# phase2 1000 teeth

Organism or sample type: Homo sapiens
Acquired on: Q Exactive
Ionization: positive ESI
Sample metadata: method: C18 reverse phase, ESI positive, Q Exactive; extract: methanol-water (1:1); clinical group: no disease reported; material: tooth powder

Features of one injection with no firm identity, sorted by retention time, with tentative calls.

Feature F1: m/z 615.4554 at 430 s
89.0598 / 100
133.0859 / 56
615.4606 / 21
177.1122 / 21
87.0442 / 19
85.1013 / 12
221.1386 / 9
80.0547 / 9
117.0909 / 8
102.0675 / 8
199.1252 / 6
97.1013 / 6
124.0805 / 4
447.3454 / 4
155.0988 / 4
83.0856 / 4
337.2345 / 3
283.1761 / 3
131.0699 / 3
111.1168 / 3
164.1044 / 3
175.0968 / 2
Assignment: Tentative composition C36H64NaO6+. This scan alone may not settle the call. (p = 0.51).
Peak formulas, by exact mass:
- 615.4606 = C36H64NaO6+ (precursor)
- 117.0909 = C6H13O2+
- 97.1013 = C7H13+
- 87.0442 = C4H7O2+
- 85.1013 = C6H13+

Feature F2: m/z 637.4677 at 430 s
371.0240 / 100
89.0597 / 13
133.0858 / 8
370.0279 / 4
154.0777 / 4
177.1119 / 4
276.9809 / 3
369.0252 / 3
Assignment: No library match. No formula scored well. By mass alone: 133.0858 C6H13O3+, 89.0597 C4H9O2+.

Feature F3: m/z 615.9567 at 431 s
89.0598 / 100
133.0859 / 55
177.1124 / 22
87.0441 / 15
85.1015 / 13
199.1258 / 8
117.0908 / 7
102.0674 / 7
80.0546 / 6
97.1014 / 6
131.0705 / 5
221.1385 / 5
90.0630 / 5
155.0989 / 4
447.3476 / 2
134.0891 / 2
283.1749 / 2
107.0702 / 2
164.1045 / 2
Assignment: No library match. No formula scored well. By mass alone: 133.0859 C6H13O3+, 131.0705 C6H11O3+, 97.1014 C7H13+, 89.0598 C4H9O2+, 87.0441 C4H7O2+, 85.1015 C6H13+. Commonly read as 133.0859 (polyethylene glycol unit), 89.0598 (polyethylene glycol unit), though other structures fit.
